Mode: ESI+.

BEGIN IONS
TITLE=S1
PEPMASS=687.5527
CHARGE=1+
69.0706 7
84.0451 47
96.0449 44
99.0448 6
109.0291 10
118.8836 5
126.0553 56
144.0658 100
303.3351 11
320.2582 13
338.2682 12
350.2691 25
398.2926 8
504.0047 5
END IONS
C38H75N2O8+; most likely C38H74N2O8 as [M+H]+. No structure assigned. tR 13.5 min.
Fragment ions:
  398.2926: C22H40NO5+
  144.0658: C6H10NO3+
  126.0553: C6H8NO2+
  109.0291: C6H5O2+
  99.0448: C5H7O2+
  96.0449: C5H6NO+
  84.0451: C4H6NO+
  69.0706: C5H9+
Chance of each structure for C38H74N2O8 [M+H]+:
  CC(C)CCCCCCCCCCC(O)CC(=O)NC1C(O)OC(CO)C(O)C1NC(=O)CC(O)CCCCCCCCCCC(C)C (in silico), p=6%
  CCCCCCCCCCCCCC(O)CC(=O)NC1C(O)OC(CO)C(O)C1NC(=O)CC(O)CCCCCCCCCCCCC (in silico), p=5%
  something else, p=89%

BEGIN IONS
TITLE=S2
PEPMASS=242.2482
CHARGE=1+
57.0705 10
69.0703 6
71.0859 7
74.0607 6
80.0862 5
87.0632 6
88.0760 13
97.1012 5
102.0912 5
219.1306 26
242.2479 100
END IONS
C15H32NO+; most likely C15H31NO as [M+H]+. No structure assigned. tR 12.3 min.
Fragment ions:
  242.2479: precursor
  102.0912: C5H12NO+
  97.1012: C7H13+
  88.0760: C4H10NO+
  74.0607: C3H8NO+
  71.0859: C5H11+
  69.0703: C5H9+
  57.0705: C4H9+
Chance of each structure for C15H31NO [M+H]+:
  Pentadecanamide, CCCCCCCCCCCCCCC(N)=O, p=38%
  something else, p=62%

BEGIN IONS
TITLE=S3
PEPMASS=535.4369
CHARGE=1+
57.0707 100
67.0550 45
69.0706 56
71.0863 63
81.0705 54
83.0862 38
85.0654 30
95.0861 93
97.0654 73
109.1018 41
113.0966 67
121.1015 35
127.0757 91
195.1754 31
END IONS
Best ion formula, uncertain: C33H59O5+. tR 13.2 min.
Fragment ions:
  195.1754: C13H23O+
  127.0757: C7H11O2+
  121.1015: C9H13+
  113.0966: C7H13O+
  109.1018: C8H13+
  97.0654: C6H9O+
  95.0861: C7H11+
  85.0654: C5H9O+
  83.0862: C6H11+
  81.0705: C6H9+
  71.0863: C5H11+
  69.0706: C5H9+
  67.0550: C5H7+
  57.0707: C4H9+

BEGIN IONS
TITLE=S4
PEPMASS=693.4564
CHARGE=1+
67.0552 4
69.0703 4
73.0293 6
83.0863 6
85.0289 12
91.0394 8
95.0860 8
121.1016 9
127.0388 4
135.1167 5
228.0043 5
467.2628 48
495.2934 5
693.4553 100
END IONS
By mass alone: 121.1016 C9H13+, 95.0860 C7H11+, 91.0394 C3H7O3+, 85.0289 C4H5O2+, 83.0863 C6H11+, 69.0703 C5H9+. tR 13.5 min.

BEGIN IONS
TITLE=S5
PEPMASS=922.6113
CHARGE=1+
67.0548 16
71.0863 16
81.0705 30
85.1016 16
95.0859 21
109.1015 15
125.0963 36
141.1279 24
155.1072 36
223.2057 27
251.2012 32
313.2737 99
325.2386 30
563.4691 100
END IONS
By mass alone: 155.1072 C9H15O2+, 141.1279 C9H17O+, 125.0963 C8H13O+, 109.1015 C8H13+, 95.0859 C7H11+, 85.1016 C6H13+, 81.0705 C6H9+, 71.0863 C5H11+, 67.0548 C5H7+. tR 13.0 min.

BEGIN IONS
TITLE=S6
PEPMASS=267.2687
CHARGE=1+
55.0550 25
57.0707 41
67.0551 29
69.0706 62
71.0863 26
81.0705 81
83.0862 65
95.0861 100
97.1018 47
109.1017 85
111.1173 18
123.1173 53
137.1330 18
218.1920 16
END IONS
A weak lead: FOH 18:2, C18H34O, [M+H]+. tR 12.6 min.
Fragment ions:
  137.1330: C10H17+
  123.1173: C9H15+
  111.1173: C8H15+
  109.1017: C8H13+
  97.1018: C7H13+
  95.0861: C7H11+
  83.0862: C6H11+
  81.0705: C6H9+
  71.0863: C5H11+
  69.0706: C5H9+
  67.0551: C5H7+
  57.0707: C4H9+
  55.0550: C4H7+

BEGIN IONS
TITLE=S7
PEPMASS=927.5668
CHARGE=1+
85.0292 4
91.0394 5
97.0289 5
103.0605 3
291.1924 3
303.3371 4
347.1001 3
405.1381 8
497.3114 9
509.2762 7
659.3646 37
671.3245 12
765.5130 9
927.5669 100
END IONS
By mass alone: 97.0289 C5H5O2+, 91.0394 C3H7O3+, 85.0292 C4H5O2+. tR 13.0 min.

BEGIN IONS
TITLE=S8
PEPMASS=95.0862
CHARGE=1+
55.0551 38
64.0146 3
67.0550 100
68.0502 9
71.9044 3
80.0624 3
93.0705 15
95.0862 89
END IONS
Losses from the precursor: C2H4 to 67.0550. By mass alone: 93.0705 C7H9+, 67.0550 C5H7+. tR 11.7 min.

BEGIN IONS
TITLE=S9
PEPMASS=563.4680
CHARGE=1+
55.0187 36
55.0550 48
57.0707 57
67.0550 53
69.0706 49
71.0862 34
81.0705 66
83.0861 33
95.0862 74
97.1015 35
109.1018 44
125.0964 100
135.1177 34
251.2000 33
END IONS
Best ion formula, uncertain: C35H63O5+. tR 13.9 min.
Fragment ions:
  135.1177: C10H15+
  125.0964: C8H13O+
  109.1018: C8H13+
  97.1015: C7H13+
  95.0862: C7H11+
  83.0861: C6H11+
  81.0705: C6H9+
  71.0862: C5H11+
  69.0706: C5H9+
  67.0550: C5H7+
  57.0707: C4H9+
  55.0550: C4H7+
  55.0187: C3H3O+

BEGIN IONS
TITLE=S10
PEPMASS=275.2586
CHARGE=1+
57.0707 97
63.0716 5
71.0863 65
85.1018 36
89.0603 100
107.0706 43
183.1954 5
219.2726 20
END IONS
[M+H]+ of C16H34O3; probably 2-(2-dodecoxyethoxy)ethanol, CCCCCCCCCCCCOCCOCCO or a near isomer. Likely class: Organooxygen compounds. tR 12.2 min.
Fragment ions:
  107.0706: C4H11O3+
  85.1018: C6H13+
  71.0863: C5H11+
  57.0707: C4H9+
Chance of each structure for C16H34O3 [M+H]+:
  2-(2-dodecoxyethoxy)ethanol, CCCCCCCCCCCCOCCOCCO, p=76%
  something else, p=24%

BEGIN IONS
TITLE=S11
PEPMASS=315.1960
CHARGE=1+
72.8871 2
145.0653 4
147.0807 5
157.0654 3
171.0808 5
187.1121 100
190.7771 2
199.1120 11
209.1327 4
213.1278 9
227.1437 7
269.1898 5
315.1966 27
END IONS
[M+H]+ of C20H26O3; best candidate, uncertain: CC(C)c1ccc2c(c1)C(=O)CC1C(C)(C(=O)O)CCCC21C. Likely class: Prenol lipids. tR 11.5 min.
Fragment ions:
  315.1966: precursor
  227.1437: C16H19O+
  213.1278: C15H17O+
  199.1120: C14H15O+
  187.1121: C13H15O+
  171.0808: C12H11O+
  147.0807: C10H11O+
Chance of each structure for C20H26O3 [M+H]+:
  CC(C)c1ccc2c(c1)C(=O)CC1C(C)(C(=O)O)CCCC21C, p=68%
  CC(C)c1ccc2c(c1)C(=O)CC1C(C)(C)CCCC21C(=O)O, p=6%
  CC(C)c1ccc2c(c1)C(=O)CC1C(C)(OC=O)CCCC21C, p=5%
  CC(C)c1ccc2c(c1)CC(=O)C1C(C)(C(=O)O)CCCC21C, p=4%
  CC(C)c1ccc2c(c1)C(=O)CC1(C)C(C(=O)O)CCCC21C, p=4%
  something else, p=13%

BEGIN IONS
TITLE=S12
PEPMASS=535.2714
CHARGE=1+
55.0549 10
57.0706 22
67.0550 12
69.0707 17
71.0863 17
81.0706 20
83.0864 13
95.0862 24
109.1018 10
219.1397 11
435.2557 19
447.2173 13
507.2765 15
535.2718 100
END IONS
By mass alone: 109.1018 C8H13+, 95.0862 C7H11+, 83.0864 C6H11+, 81.0706 C6H9+, 71.0863 C5H11+, 67.0550 C5H7+, 55.0549 C4H7+. tR 13.1 min.

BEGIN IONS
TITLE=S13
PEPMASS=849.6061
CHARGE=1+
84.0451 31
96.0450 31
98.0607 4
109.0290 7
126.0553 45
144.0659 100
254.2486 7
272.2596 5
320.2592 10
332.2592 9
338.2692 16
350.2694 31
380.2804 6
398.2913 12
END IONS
By mass alone: 144.0659 C6H10NO3+, 126.0553 C6H8NO2+, 109.0290 C6H5O2+, 96.0450 C5H6NO+, 84.0451 C4H6NO+. tR 12.8 min.

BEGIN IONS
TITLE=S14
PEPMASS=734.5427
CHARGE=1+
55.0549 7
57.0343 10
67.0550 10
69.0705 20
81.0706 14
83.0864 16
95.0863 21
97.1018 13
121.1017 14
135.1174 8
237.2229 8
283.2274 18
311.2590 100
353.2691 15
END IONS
By mass alone: 135.1174 C10H15+, 121.1017 C9H13+, 97.1018 C7H13+, 95.0863 C7H11+, 83.0864 C6H11+, 81.0706 C6H9+, 69.0705 C5H9+, 67.0550 C5H7+, 55.0549 C4H7+. tR 13.9 min.

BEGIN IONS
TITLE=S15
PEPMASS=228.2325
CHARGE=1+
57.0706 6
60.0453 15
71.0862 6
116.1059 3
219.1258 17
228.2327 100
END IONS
C14H30NO+; most likely C14H29NO as [M+H]+. No structure assigned. tR 12.2 min.
Fragment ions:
  228.2327: precursor
  71.0862: C5H11+
  60.0453: C2H6NO+
  57.0706: C4H9+
Chance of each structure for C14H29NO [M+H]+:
  N-dodecylacetamide, CCCCCCCCCCCCNC(C)=O, p=11%
  Tetradecanamide, CCCCCCCCCCCCCC(N)=O, p=8%
  N-dodecan-2-ylacetamide, CCCCCCCCCCC(C)NC(C)=O, p=5%
  something else, p=76%

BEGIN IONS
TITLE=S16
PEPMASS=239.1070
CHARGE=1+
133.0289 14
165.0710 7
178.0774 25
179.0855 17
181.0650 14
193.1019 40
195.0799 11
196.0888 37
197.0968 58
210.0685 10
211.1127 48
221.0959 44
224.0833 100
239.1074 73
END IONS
Ion formula C16H15O2+; adduct and structure open. tR 13.8 min.
Fragment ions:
  239.1074: precursor
  211.1127: C15H15O+
  210.0685: C14H10O2+•
  197.0968: C14H13O+
  196.0888: C14H12O+•
  193.1019: C15H13+
  181.0650: C13H9O+
  179.0855: C14H11+
  165.0710: C13H9+
  133.0289: C8H5O2+

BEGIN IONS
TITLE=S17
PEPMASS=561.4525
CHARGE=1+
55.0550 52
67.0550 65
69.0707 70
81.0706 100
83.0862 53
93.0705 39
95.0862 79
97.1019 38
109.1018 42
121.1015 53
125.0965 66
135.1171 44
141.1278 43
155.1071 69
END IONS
Best ion formula, uncertain: C35H61O5+. tR 13.2 min.
Fragment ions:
  155.1071: C9H15O2+
  141.1278: C9H17O+
  135.1171: C10H15+
  125.0965: C8H13O+
  121.1015: C9H13+
  109.1018: C8H13+
  97.1019: C7H13+
  95.0862: C7H11+
  93.0705: C7H9+
  83.0862: C6H11+
  81.0706: C6H9+
  69.0707: C5H9+
  67.0550: C5H7+
  55.0550: C4H7+

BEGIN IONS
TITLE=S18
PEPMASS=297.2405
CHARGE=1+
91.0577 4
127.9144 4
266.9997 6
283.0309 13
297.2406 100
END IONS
Ion formula C16H34NaO3+; adduct and structure open. Another ion of the same compound would help confirm this. tR 12.2 min.

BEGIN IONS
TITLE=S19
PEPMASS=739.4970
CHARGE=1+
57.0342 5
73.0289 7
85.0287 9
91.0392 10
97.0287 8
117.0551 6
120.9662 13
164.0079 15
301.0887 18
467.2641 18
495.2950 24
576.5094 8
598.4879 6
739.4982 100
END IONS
By mass alone: 117.0551 C5H9O3+, 97.0287 C5H5O2+, 91.0392 C3H7O3+, 85.0287 C4H5O2+, 73.0289 C3H5O2+, 57.0342 C3H5O+. tR 14.0 min.

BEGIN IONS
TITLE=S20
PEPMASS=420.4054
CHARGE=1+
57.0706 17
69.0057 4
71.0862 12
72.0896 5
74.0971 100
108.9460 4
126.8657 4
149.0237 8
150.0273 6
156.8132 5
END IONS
By mass alone: 149.0237 C8H5O3+, 74.0971 C4H12N+, 71.0862 C5H11+, 57.0706 C4H9+. tR 12.7 min.

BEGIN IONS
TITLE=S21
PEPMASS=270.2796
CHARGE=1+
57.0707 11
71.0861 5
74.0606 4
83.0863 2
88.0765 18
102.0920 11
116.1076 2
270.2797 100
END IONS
Tentatively Heptadecanamide, CCCCCCCCCCCCCCCCC(N)=O or a related isomer (C17H35NO, [M+H]+). Likely class: Fatty Acyls. tR 12.8 min.
Fragment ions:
  270.2797: precursor
  116.1076: C6H14NO+
  102.0920: C5H12NO+
  88.0765: C4H10NO+
  83.0863: C6H11+
  74.0606: C3H8NO+
  71.0861: C5H11+
  57.0707: C4H9+
Chance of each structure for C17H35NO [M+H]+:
  Heptadecanamide, CCCCCCCCCCCCCCCCC(N)=O, p=59%
  something else, p=41%

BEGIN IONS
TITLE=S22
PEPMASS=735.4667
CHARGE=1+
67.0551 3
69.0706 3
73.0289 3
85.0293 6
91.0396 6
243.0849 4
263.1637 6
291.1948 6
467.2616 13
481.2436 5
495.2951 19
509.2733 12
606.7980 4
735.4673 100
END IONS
By mass alone: 91.0396 C3H7O3+, 85.0293 C4H5O2+, 73.0289 C3H5O2+, 69.0706 C5H9+. tR 12.7 min.

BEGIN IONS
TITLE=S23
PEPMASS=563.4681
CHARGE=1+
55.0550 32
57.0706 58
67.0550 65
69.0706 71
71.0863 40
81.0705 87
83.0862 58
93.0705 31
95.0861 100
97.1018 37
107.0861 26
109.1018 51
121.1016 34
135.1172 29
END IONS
Best ion formula, uncertain: C35H63O5+. tR 13.1 min.
Fragment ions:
  135.1172: C10H15+
  121.1016: C9H13+
  109.1018: C8H13+
  107.0861: C8H11+
  97.1018: C7H13+
  95.0861: C7H11+
  93.0705: C7H9+
  83.0862: C6H11+
  81.0705: C6H9+
  71.0863: C5H11+
  69.0706: C5H9+
  67.0550: C5H7+
  57.0706: C4H9+
  55.0550: C4H7+

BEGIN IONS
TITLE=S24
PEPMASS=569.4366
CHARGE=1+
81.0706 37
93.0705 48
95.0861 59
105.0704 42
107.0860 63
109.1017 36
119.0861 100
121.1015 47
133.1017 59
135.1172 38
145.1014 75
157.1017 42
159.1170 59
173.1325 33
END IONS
[M+H]+ of C40H56O2; probably Zeaxanthin, CC(C=CC=C(C)C=CC1=C(C)CC(O)CC1(C)C)=CC=CC=C(C)C=CC=C(C)C=CC1=C(C)CC(O)CC1(C)C or a near isomer. Likely class: Prenol lipids. tR 13.7 min.
Fragment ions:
  173.1325: C13H17+
  159.1170: C12H15+
  157.1017: C12H13+
  145.1014: C11H13+
  135.1172: C10H15+
  133.1017: C10H13+
  121.1015: C9H13+
  119.0861: C9H11+
  109.1017: C8H13+
  107.0860: C8H11+
  105.0704: C8H9+
  95.0861: C7H11+
  93.0705: C7H9+
  81.0706: C6H9+
Chance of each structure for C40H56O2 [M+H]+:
  Zeaxanthin, CC(C=CC=C(C)C=CC1=C(C)CC(O)CC1(C)C)=CC=CC=C(C)C=CC=C(C)C=CC1=C(C)CC(O)CC1(C)C, p=43%
  Isozeaxanthin, CC(C=CC=C(C)C=CC1=C(C)C(O)CCC1(C)C)=CC=CC=C(C)C=CC=C(C)C=CC1=C(C)C(O)CCC1(C)C, p=3%
  something else, p=54%

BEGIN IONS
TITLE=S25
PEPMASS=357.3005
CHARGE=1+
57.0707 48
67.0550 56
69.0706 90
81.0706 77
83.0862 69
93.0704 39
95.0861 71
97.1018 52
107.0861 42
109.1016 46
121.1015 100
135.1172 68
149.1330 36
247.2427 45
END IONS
A weak lead: MG 18:1, C21H40O4, [M+H]+. tR 11.8 min.
Fragment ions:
  247.2427: C18H31+
  149.1330: C11H17+
  135.1172: C10H15+
  121.1015: C9H13+
  109.1016: C8H13+
  107.0861: C8H11+
  97.1018: C7H13+
  95.0861: C7H11+
  93.0704: C7H9+
  83.0862: C6H11+
  81.0706: C6H9+
  69.0706: C5H9+
  67.0550: C5H7+
  57.0707: C4H9+

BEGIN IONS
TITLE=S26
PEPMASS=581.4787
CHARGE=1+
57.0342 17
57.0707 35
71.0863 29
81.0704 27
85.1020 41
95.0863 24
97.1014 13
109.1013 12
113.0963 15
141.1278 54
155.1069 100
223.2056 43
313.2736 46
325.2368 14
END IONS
Best ion formula, uncertain: C35H65O6+. tR 13.8 min.
Fragment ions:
  155.1069: C9H15O2+
  141.1278: C9H17O+
  113.0963: C7H13O+
  109.1013: C8H13+
  97.1014: C7H13+
  95.0863: C7H11+
  85.1020: C6H13+
  81.0704: C6H9+
  71.0863: C5H11+
  57.0707: C4H9+
  57.0342: C3H5O+

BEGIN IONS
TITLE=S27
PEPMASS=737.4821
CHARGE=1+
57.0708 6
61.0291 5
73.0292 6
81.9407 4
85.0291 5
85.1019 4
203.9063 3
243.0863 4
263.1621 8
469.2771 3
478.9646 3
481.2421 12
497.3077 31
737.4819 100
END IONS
By mass alone: 85.1019 C6H13+, 85.0291 C4H5O2+, 73.0292 C3H5O2+, 61.0291 C2H5O2+. tR 13.2 min.

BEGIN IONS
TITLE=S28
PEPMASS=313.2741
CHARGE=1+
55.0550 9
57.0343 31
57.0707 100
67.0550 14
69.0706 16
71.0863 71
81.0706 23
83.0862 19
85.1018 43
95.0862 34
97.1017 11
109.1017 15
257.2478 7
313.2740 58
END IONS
Probably MG 16:0, C19H38O4, as [M+H-H2O]+. tR 11.3 min.
Fragment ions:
  313.2740: precursor
  109.1017: C8H13+
  97.1017: C7H13+
  95.0862: C7H11+
  85.1018: C6H13+
  83.0862: C6H11+
  81.0706: C6H9+
  71.0863: C5H11+
  69.0706: C5H9+
  67.0550: C5H7+
  57.0707: C4H9+
  57.0343: C3H5O+
  55.0550: C4H7+

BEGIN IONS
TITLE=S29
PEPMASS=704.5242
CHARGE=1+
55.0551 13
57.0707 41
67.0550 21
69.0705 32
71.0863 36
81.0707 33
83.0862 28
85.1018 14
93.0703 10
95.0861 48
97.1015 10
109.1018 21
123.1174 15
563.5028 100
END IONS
Ion formula C38H75NO8P+; adduct and structure open. Likely class: Glycerophospholipids. tR 13.9 min.
Fragment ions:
  123.1174: C9H15+
  109.1018: C8H13+
  97.1015: C7H13+
  95.0861: C7H11+
  93.0703: C7H9+
  85.1018: C6H13+
  83.0862: C6H11+
  81.0707: C6H9+
  71.0863: C5H11+
  69.0705: C5H9+
  67.0550: C5H7+
  57.0707: C4H9+
  55.0551: C4H7+

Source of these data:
Organism or sample type: Synechococcus elongatus
MS platform: Q Exactive HF
Sample metadata: extract: 80% methanol; genotype: wild type; treatment: CutA protein flow injection
Title: Native metabolomics of E.coli CutA with cell extracts of E.coli and S.elongatus WT and deltaCutA
